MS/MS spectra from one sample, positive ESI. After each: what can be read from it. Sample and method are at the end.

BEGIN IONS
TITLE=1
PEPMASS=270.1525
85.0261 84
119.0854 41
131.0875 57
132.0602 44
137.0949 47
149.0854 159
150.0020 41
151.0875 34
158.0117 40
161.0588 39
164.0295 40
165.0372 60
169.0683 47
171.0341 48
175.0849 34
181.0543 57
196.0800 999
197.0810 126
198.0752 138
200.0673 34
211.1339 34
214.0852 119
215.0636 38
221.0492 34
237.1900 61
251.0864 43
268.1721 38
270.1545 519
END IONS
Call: Ranked ion formulas (unconfirmed): C14H24NO2S+ (28% of fragment height). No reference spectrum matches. Retention time: 2.5 min.

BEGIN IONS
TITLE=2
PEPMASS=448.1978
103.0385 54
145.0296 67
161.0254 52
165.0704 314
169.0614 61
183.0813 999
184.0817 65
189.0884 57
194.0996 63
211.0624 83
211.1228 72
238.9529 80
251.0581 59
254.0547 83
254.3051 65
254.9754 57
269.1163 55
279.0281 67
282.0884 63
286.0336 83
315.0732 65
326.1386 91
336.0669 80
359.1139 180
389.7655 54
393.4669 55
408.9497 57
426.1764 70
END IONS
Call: Tentative composition C23H30NO8+. Estimated probability 0.61. Retention time: 2.1 min.
Fragment ions: 359.1139 C19H19O7+ (C4H11NO lost); 326.1386 C19H20NO4+ (C4H10O4 lost); 269.1163 C17H17O3+ (C6H13NO5 lost); 183.0813 C13H11O+; 165.0704 C13H9+; 145.0296 C9H5O2+; 103.0385 C4H7O3+

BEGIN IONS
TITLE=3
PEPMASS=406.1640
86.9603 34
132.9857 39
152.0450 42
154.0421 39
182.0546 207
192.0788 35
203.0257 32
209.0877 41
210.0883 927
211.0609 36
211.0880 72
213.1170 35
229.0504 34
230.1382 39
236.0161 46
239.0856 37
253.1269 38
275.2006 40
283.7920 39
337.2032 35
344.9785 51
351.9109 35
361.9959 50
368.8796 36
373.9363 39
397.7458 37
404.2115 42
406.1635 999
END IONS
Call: C19H25ClN5O3+; most likely C19H24ClN5O3 as [M+H]+. No structure assigned. A better scan would help confirm this. Estimated probability 0.75. Retention time: 2.4 min.
Fragment ions: 406.1635 C19H25ClN5O3+ (precursor); 210.0883 C9H12N3O3+ (C10H13ClN2 lost); 154.0421 C8H9ClN+; 152.0450 C6H6N3O2+

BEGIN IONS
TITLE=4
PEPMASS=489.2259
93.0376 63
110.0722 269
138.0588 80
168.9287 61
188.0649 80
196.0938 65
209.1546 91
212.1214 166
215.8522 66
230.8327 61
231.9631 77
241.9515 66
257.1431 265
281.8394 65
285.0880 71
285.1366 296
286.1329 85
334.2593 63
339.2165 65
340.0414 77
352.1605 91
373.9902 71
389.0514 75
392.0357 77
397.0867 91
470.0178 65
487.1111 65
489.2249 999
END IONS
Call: Tentative composition C26H29N6O4+. Retention time: 2.2 min.

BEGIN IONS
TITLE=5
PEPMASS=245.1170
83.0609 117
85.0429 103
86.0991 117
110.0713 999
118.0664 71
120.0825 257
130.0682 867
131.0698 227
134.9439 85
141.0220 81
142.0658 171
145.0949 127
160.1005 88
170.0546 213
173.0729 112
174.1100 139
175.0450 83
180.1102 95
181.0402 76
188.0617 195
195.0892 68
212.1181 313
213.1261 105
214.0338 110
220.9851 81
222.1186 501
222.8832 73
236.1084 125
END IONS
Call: Small ions: 110.0713 C5H8N3+, 83.0609 C4H7N2+. No confident formula. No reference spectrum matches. Retention time: 2.2 min.

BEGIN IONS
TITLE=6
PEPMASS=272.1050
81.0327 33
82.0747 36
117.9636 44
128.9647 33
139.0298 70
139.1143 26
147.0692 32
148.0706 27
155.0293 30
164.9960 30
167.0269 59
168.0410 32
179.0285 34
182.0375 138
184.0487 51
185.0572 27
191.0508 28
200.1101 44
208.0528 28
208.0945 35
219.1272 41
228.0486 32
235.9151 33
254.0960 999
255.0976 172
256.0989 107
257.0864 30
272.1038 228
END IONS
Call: C13H19ClNO3+; most likely C13H18ClNO3 as [M+H]+. No structure assigned. Retention time: 2.0 min.

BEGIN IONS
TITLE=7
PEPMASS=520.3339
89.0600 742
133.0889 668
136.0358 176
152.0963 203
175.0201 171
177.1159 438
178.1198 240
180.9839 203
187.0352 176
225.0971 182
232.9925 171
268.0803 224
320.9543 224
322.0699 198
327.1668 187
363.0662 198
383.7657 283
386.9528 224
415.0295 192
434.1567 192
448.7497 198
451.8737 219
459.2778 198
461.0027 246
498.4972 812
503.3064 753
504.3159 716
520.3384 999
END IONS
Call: Mass differences fit NH3 to 503.3064. Small ions: 89.0600 C4H9O2+. No confident formula. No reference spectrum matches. Retention time: 2.5 min.

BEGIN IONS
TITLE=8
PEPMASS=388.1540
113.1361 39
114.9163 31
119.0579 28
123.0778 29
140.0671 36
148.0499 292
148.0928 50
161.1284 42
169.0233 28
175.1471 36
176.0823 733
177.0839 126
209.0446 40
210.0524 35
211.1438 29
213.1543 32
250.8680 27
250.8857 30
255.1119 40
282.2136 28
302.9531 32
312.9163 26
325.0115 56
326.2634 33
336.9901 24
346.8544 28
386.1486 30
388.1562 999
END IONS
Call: C19H23ClN5O2+; most likely C19H22ClN5O2 as [M+H]+. No structure assigned. Estimated probability 0.74. Retention time: 2.2 min.
Possible structures for C19H22ClN5O2 [M+H]+ (probability): 4'-hydroxytrazodone, O=c1n(CCCN2CCN(c3ccc(O)c(Cl)c3)CC2)nc2ccccn12, p=0.14; O=c1n(CCC[N+]2([O-])CCN(c3cccc(Cl)c3)CC2)nc2ccccn12, p=0.06; O=c1n(CCCN2CCN(c3ccc(Cl)c(O)c3)CC2)nc2ccccn12 (in silico), p=0.04; O=c1n(CCCN2CCN(c3ccc(Cl)cc3O)CC2)nc2ccccn12 (in silico), p=0.03; O=c1n(CCCN2CCN(c3cc(O)cc(Cl)c3)CC2)nc2ccccn12 (in silico), p=0.03; something else, p=0.70
Fragment ions: 388.1562 C19H23ClN5O2+ (precursor); 176.0823 C9H10N3O+; 161.1284 C7H17N2O2+; 148.0499 C7H6N3O+

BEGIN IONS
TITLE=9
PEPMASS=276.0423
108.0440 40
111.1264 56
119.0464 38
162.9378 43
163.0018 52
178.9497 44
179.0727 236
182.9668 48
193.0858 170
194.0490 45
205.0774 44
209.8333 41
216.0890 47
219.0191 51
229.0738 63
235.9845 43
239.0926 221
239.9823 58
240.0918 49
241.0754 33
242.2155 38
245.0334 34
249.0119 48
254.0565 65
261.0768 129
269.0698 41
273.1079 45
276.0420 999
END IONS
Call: Composition C10H11N3NaO3S+; not identified further. This ion alone may not settle the call. Retention time: 2.6 min.

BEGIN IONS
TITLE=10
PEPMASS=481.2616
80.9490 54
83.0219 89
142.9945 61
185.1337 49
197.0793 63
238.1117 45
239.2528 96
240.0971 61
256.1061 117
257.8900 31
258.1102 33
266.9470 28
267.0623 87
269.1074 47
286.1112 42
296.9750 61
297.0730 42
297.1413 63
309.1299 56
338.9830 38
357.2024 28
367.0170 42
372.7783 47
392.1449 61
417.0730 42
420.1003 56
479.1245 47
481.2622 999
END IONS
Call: Tentative composition C20H42NaO11+. This ion alone may not settle the call. Retention time: 2.4 min.

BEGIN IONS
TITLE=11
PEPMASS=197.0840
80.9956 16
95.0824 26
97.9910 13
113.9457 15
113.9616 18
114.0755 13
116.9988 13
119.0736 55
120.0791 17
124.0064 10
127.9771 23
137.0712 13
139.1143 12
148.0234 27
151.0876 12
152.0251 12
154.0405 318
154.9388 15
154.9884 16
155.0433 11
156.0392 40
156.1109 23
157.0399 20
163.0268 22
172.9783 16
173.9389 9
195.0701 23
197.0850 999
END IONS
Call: Tentative composition C10H14ClN2+. Retention time: 2.3 min.

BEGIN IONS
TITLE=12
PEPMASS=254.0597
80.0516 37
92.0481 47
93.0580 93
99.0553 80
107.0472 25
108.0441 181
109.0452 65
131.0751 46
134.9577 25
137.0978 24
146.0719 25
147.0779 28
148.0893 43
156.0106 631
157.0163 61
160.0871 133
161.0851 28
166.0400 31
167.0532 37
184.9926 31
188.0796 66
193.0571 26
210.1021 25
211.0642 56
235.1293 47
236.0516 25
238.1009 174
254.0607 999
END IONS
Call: C10H12N3O3S+; most likely C10H11N3O3S as [M+H]+. No structure assigned. Retention time: 2.6 min.

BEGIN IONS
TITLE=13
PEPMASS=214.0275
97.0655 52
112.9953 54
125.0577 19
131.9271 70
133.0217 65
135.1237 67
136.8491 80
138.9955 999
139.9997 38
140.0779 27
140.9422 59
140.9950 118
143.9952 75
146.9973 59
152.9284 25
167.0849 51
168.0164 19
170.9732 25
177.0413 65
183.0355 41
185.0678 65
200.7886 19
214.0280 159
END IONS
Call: Mass differences fit C2H5NO2 to 138.9955. Small ions: 97.0655 C6H9O+. No confident formula. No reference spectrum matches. Retention time: 2.6 min.

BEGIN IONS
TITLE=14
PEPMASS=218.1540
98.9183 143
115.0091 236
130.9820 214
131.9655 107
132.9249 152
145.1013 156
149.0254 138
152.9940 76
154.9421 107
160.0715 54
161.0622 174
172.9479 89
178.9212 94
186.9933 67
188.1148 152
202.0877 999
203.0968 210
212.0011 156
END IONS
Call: Tentative composition C14H20NO+. This ion alone may not settle the call. Much of the strong signal is not assigned to this ion. Retention time: 2.0 min.

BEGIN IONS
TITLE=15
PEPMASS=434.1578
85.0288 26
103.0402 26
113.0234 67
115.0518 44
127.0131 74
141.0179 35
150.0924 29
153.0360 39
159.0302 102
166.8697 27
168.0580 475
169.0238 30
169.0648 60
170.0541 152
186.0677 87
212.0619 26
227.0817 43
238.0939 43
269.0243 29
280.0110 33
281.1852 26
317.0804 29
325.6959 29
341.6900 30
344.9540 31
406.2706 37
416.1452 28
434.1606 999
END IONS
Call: Tentative composition C23H25NNaO6+. Estimated probability 0.55. Retention time: 2.4 min.
Fragment ions: 434.1606 C23H25NNaO6+ (precursor); 186.0677 C12H10O2+•; 169.0648 C12H9O+; 168.0580 C12H8O+•; 159.0302 C7H6NNaO2+•; 150.0924 C9H12NO+; 141.0179 C6H5O4+; 113.0234 C5H5O3+; 85.0288 C4H5O2+

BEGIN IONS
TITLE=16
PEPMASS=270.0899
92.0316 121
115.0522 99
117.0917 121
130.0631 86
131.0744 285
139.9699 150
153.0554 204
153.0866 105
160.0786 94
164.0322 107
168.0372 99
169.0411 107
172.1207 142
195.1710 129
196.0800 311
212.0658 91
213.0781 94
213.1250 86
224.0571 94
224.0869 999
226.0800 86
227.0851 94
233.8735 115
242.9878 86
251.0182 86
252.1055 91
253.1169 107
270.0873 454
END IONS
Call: Small ions: 153.0554 C8H9O3+, 117.0917 C6H13O2+. No confident formula. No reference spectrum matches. Retention time: 2.4 min.

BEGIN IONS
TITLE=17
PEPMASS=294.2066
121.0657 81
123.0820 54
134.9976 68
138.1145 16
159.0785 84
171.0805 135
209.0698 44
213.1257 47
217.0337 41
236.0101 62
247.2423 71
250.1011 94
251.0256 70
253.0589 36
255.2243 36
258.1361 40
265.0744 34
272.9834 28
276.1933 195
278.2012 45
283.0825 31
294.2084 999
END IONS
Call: Tentative composition C17H28NO3+. Retention time: 2.2 min.

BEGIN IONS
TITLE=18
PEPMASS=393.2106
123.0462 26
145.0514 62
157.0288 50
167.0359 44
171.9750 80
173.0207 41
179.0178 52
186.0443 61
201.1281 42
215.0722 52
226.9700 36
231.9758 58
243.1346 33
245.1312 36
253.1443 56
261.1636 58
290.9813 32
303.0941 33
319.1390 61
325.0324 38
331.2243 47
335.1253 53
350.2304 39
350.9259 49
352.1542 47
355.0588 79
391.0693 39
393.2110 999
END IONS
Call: Tentative composition C16H34NaO9+. This ion alone may not settle the call. Retention time: 2.0 min.

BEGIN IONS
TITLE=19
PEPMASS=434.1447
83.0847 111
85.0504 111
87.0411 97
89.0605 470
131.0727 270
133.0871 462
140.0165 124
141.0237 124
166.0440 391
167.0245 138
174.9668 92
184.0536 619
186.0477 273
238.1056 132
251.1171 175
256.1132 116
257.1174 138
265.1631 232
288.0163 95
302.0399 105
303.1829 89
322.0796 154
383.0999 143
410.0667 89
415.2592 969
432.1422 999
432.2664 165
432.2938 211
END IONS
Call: Small ions: 89.0605 C4H9O2+. No confident formula. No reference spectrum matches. Retention time: 2.2 min.

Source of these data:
Species: Homo sapiens
Instrument: maXis 4G
Preparation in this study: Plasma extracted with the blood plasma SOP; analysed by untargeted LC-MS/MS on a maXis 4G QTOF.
Clinical group: healthy
Material: blood plasma
Dataset: Nobel twin study blood plasma
